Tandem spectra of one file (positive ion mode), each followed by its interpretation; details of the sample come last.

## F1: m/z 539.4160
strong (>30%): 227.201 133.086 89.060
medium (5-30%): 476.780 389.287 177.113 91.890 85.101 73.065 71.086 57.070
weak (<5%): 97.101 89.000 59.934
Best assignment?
Tentatively Octaethylene glycol monododecyl ether, CCCCCCCCCCCCOCCOCCOCCOCCOCCOCCOCCOCCO or a related isomer (C28H58O9, [M+H]+). Likely class: Organooxygen compounds. Estimated probability 0.56. Retention time: 321 s.
Annotated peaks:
  227.201 C14H27O2+
  177.113 C8H17O4+
  133.086 C6H13O3+
  97.101 C7H13+
  89.060 C4H9O2+
  85.101 C6H13+
  73.065 C4H9O+
  71.086 C5H11+
  57.070 C4H9+
Candidates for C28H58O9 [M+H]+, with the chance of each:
  Octaethylene glycol monododecyl ether, CCCCCCCCCCCCOCCOCCOCCOCCOCCOCCOCCOCCO, p=0.56
  CCCCCCCCCCOCCOCCOCCOCCOCCOCCOCCOCCOCC, p=0.14
  something else, p=0.30

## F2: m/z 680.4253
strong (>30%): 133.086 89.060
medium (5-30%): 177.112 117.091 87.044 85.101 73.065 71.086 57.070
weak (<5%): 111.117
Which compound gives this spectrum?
Tentatively CCCCCCCCCCCCOCCOCCOCCOCCOCCOCCOCCOCCOCCOS(=O)(=O)O or a related isomer (C30H62O13S, [M+NH4]+). Likely class: Organic sulfuric acids and derivatives. Estimated probability 0.56. Retention time: 320 s.
Annotated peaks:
  177.112 C8H17O4+
  133.086 C6H13O3+
  117.091 C6H13O2+
  89.060 C4H9O2+
  87.044 C4H7O2+
  85.101 C6H13+
  73.065 C4H9O+
  71.086 C5H11+
  57.070 C4H9+
Candidates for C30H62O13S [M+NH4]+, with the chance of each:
  CCCCCCCCCCCCOCCOCCOCCOCCOCCOCCOCCOCCOCCOS(=O)(=O)O, p=0.56
  something else, p=0.44

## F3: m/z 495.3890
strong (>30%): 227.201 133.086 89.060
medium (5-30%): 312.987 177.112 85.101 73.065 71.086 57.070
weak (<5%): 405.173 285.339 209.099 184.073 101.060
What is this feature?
Ion C26H55O8+, likely [M+H]+ of C26H54O8; structure open. Estimated probability 0.89. Retention time: 318 s.
Annotated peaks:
  227.201 C14H27O2+
  177.112 C8H17O4+
  133.086 C6H13O3+
  101.060 C5H9O2+
  89.060 C4H9O2+
  85.101 C6H13+
  73.065 C4H9O+
  71.086 C5H11+
  57.070 C4H9+
Candidates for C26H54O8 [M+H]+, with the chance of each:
  Dodecylheptaglycol, CCCCCCCCCCCCOCCOCCOCCOCCOCCOCCOCCO, p=0.30
  CCCCCCCCCCOCCOCCOCCOCCOCCOCCOCCOCC, p=0.17
  something else, p=0.53

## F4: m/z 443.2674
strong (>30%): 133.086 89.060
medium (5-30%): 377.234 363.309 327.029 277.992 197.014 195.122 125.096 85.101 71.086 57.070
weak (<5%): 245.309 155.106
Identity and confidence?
Ion C20H43O8S+, likely [M+H]+ of C20H42O8S; structure open. Likely class: Organic sulfuric acids and derivatives. Estimated probability 0.82. Retention time: 309 s.
Annotated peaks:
  195.122 C8H19O5+
  155.106 C9H15O2+
  133.086 C6H13O3+
  125.096 C8H13O+
  89.060 C4H9O2+
  85.101 C6H13+
  71.086 C5H11+
  57.070 C4H9+
Candidates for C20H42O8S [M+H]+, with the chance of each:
  CCCCCCCCCCCCOCCOCCOCCOCCOS(=O)(=O)O, p=0.52
  something else, p=0.48

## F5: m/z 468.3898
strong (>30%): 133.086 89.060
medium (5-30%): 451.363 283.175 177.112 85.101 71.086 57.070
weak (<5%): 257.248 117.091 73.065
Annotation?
Tentatively Hexaethylene glycol monododecyl ether, CCCCCCCCCCCCOCCOCCOCCOCCOCCOCCO or a related isomer (C24H50O7, [M+NH4]+). Estimated probability 0.57. Retention time: 311 s.
Annotated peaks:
  451.363 C24H51O7+ (NH3 lost)
  283.175 C12H27O7+ (C12H27N lost)
  85.101 C6H13+
  73.065 C4H9O+
  71.086 C5H11+
  57.070 C4H9+
Candidates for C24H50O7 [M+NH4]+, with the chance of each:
  Hexaethylene glycol monododecyl ether, CCCCCCCCCCCCOCCOCCOCCOCCOCCOCCO, p=0.57
  something else, p=0.43

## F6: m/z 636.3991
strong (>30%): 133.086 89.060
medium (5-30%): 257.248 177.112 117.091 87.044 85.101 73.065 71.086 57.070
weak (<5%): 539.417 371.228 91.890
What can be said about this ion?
Ion C28H62NO12S+, likely [M+NH4]+ of C28H58O12S; structure open. Estimated probability 0.82. Retention time: 319 s.
Annotated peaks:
  371.228 C16H35O9+
  257.248 C16H33O2+
  177.112 C8H17O4+
  133.086 C6H13O3+
  117.091 C6H13O2+
  89.060 C4H9O2+
  87.044 C4H7O2+
  85.101 C6H13+
  73.065 C4H9O+
  71.086 C5H11+
  57.070 C4H9+
Candidates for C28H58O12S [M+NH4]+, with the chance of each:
  CCCCCCCCCCCCOCCOCCOCCOCCOCCOCCOCCOCCOS(=O)(=O)O, p=0.50
  something else, p=0.50

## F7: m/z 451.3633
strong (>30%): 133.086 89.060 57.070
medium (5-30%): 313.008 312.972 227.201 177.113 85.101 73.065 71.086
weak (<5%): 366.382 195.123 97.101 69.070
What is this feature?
Tentatively Hexaethylene glycol monododecyl ether, CCCCCCCCCCCCOCCOCCOCCOCCOCCOCCO or a related isomer (C24H50O7, [M+H]+). Likely class: Organooxygen compounds. Estimated probability 0.55. Retention time: 312 s.
Annotated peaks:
  227.201 C14H27O2+
  85.101 C6H13+
  73.065 C4H9O+
  71.086 C5H11+
  57.070 C4H9+
Candidates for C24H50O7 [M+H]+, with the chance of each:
  Hexaethylene glycol monododecyl ether, CCCCCCCCCCCCOCCOCCOCCOCCOCCOCCO, p=0.55
  something else, p=0.45

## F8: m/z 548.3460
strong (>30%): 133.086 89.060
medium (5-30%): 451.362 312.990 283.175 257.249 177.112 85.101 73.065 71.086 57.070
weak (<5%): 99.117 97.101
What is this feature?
Tentatively CCCCCCCCCCCCOCCOCCOCCOCCOCCOCCOS(=O)(=O)O or a related isomer (C24H50O10S, [M+NH4]+). Likely class: Organic sulfuric acids and derivatives. Estimated probability 0.58. Retention time: 311 s.
Annotated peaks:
  451.362 C24H51O7+ (H3NO3S lost)
  283.175 C12H27O7+
  257.249 C16H33O2+
  177.112 C8H17O4+
  133.086 C6H13O3+
  97.101 C7H13+
  89.060 C4H9O2+
  85.101 C6H13+
  73.065 C4H9O+
  71.086 C5H11+
  57.070 C4H9+
Candidates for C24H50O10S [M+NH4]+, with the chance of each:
  CCCCCCCCCCCCOCCOCCOCCOCCOCCOCCOS(=O)(=O)O, p=0.58
  something else, p=0.42

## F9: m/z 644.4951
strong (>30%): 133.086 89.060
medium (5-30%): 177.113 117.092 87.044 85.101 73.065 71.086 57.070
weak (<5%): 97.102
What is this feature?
Tentatively CCCCCCCCCCCCOCCOCCOCCOCCOCCOCCOCCOCCOCCOCCO or a related isomer (C32H66O11, [M+NH4]+). Likely class: Organooxygen compounds. Estimated probability 0.54. Retention time: 323 s.
Annotated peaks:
  177.113 C8H17O4+
  133.086 C6H13O3+
  117.092 C6H13O2+
  89.060 C4H9O2+
  87.044 C4H7O2+
  85.101 C6H13+
  73.065 C4H9O+
  71.086 C5H11+
  57.070 C4H9+
Candidates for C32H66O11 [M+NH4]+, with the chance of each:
  CCCCCCCCCCCCOCCOCCOCCOCCOCCOCCOCCOCCOCCOCCO, p=0.54
  something else, p=0.46

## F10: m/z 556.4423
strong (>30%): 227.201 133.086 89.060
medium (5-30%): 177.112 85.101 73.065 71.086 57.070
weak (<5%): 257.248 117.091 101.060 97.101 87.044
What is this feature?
[M+NH4]+ of C28H58O9; probably Octaethylene glycol monododecyl ether, CCCCCCCCCCCCOCCOCCOCCOCCOCCOCCOCCOCCO or a near isomer. Likely class: Organooxygen compounds. Estimated probability 0.72. Retention time: 319 s.
Annotated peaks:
  227.201 C14H27O2+
  177.112 C8H17O4+
  133.086 C6H13O3+
  117.091 C6H13O2+
  89.060 C4H9O2+
  87.044 C4H7O2+
  85.101 C6H13+
  73.065 C4H9O+
  71.086 C5H11+
  57.070 C4H9+
Candidates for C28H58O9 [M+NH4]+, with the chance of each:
  Octaethylene glycol monododecyl ether, CCCCCCCCCCCCOCCOCCOCCOCCOCCOCCOCCOCCO, p=0.72
  something else, p=0.28

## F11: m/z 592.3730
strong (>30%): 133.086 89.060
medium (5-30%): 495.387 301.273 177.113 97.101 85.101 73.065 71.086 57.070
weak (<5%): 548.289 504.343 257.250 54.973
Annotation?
Tentatively CCCCCCCCCCCCOCCOCCOCCOCCOCCOCCOCCOS(=O)(=O)O or a related isomer (C26H54O11S, [M+NH4]+). Likely class: Organic sulfuric acids and derivatives. Estimated probability 0.63. Retention time: 315 s.
Annotated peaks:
  177.113 C8H17O4+
  133.086 C6H13O3+
  97.101 C7H13+
  89.060 C4H9O2+
  85.101 C6H13+
  73.065 C4H9O+
  71.086 C5H11+
  57.070 C4H9+
Candidates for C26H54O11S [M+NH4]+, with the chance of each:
  CCCCCCCCCCCCOCCOCCOCCOCCOCCOCCOCCOS(=O)(=O)O, p=0.63
  something else, p=0.37

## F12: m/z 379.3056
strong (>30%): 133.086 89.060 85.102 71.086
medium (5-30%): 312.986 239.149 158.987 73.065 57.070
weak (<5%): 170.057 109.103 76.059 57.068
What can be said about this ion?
Tentatively 2-[2-[2-[2-(2-decoxyethoxy)ethoxy]ethoxy]ethoxy]ethanol, CCCCCCCCCCOCCOCCOCCOCCOCCO or a related isomer (C20H42O6, [M+H]+). Likely class: Organooxygen compounds. Estimated probability 0.59. Retention time: 317 s.
Annotated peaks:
  239.149 C10H23O6+ (C10H20 lost)
  133.086 C6H13O3+
  89.060 C4H9O2+
  85.102 C6H13+
  73.065 C4H9O+
  71.086 C5H11+
  57.070 C4H9+
Candidates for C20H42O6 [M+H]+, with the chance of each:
  2-[2-[2-[2-(2-decoxyethoxy)ethoxy]ethoxy]ethoxy]ethanol, CCCCCCCCCCOCCOCCOCCOCCOCCO, p=0.59
  CCCCCCC(C)CCOCCOCCOCCOCCOCCO, p=0.03
  something else, p=0.38

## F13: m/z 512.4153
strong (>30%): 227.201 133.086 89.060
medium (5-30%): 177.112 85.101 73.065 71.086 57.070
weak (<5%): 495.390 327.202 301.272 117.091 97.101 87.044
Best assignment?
Tentatively Dodecylheptaglycol, CCCCCCCCCCCCOCCOCCOCCOCCOCCOCCOCCO or a related isomer (C26H54O8, [M+NH4]+). Estimated probability 0.52. Retention time: 318 s.
Annotated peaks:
  327.202 C14H31O8+ (C12H27N lost)
  227.201 C14H27O2+
  177.112 C8H17O4+
  133.086 C6H13O3+
  117.091 C6H13O2+
  89.060 C4H9O2+
  85.101 C6H13+
  73.065 C4H9O+
  71.086 C5H11+
  57.070 C4H9+
Candidates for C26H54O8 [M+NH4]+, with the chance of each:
  Dodecylheptaglycol, CCCCCCCCCCCCOCCOCCOCCOCCOCCOCCOCCO, p=0.52
  something else, p=0.48

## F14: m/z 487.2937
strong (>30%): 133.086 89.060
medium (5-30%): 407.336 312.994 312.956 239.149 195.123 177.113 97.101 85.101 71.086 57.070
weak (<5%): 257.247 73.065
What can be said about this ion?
Tentatively C12-alkyl-5-ethoxy-sulfate, CCCCCCCCCCCCOCCOCCOCCOCCOCCOS(=O)(=O)O or a related isomer (C22H46O9S, [M+H]+). Likely class: Organic sulfuric acids and derivatives. Estimated probability 0.68. Retention time: 310 s.
Annotated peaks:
  407.336 C22H47O6+ (SO3 lost)
  257.247 C16H33O2+
  239.149 C10H23O6+
  195.123 C8H19O5+
  177.113 C8H17O4+
  133.086 C6H13O3+
  97.101 C7H13+
  89.060 C4H9O2+
  85.101 C6H13+
  73.065 C4H9O+
  71.086 C5H11+
  57.070 C4H9+
Candidates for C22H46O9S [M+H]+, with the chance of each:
  C12-alkyl-5-ethoxy-sulfate, CCCCCCCCCCCCOCCOCCOCCOCCOCCOS(=O)(=O)O, p=0.68
  something else, p=0.32

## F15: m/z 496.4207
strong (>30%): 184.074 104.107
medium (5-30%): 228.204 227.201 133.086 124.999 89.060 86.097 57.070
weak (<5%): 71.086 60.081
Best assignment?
Small ions: 133.086 C6H13O3+, 104.107 C5H14NO+, 89.060 C4H9O2+, 86.097 C5H12N+, 57.070 C4H9+. Commonly read as 104.107 (choline), though other structures fit. No formula scored well. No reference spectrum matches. Retention time: 313 s.

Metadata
Species: Homo sapiens
Instrument: Q Exactive
Material: skin swab
Project: Pharm vs Control Skin study
Keywords: Skin, Metabolomics, Drugs
